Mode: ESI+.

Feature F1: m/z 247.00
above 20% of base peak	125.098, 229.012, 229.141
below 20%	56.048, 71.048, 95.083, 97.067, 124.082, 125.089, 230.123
Likely inorganic or metal-containing ion. This scan alone may not settle the call. RT 668 s.

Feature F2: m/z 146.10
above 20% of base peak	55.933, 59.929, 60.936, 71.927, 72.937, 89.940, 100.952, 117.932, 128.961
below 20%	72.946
Likely inorganic or metal-containing ion. RT 667 s.

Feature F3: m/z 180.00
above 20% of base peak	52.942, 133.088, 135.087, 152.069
Likely inorganic or metal-containing ion. This scan alone may not settle the call. RT 668 s.

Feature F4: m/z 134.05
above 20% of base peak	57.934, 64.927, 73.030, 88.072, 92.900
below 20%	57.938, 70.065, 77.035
Likely inorganic or metal-containing ion. RT 666 s.

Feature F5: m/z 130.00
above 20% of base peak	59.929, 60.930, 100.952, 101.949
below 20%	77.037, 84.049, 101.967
Likely inorganic or metal-containing ion. This scan alone may not settle the call. The spectrum may be mixed. RT 667 s.

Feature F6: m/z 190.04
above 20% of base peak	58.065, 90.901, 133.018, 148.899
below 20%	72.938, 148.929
Likely inorganic or metal-containing ion. This scan alone may not settle the call. RT 669 s.

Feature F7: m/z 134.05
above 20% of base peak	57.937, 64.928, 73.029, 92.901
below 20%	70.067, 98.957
Likely inorganic or metal-containing ion. This scan alone may not settle the call. RT 669 s.

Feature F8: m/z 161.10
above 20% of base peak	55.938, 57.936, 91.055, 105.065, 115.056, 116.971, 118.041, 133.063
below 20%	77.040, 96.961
Likely inorganic or metal-containing ion. This scan alone may not settle the call. RT 667 s.

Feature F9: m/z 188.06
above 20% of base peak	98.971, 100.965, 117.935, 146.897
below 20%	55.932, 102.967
Likely inorganic or metal-containing ion. This scan alone may not settle the call. RT 669 s.

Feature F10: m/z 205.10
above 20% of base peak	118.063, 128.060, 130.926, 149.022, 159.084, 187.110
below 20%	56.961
Likely inorganic or metal-containing ion. This scan alone may not settle the call. RT 667 s.

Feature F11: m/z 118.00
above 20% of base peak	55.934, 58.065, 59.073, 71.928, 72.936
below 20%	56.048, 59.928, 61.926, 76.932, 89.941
Likely inorganic or metal-containing ion. RT 667 s.

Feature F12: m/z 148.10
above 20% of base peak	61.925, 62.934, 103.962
Likely inorganic or metal-containing ion. This scan alone may not settle the call. RT 666 s.

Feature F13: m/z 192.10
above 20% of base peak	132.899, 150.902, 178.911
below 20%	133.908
Likely inorganic or metal-containing ion. This scan alone may not settle the call. RT 667 s.

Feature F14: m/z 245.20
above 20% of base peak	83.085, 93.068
Likely inorganic or metal-containing ion. This scan alone may not settle the call. RT 668 s.

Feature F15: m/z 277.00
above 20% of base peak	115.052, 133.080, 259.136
Likely inorganic or metal-containing ion. This scan alone may not settle the call. RT 667 s.

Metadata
Sample origin: Mus musculus
MS platform: ABI Sciex 5600 TripleTOF
Material: serum
Genotype: wild type
Treatment: none (chow diet)
Run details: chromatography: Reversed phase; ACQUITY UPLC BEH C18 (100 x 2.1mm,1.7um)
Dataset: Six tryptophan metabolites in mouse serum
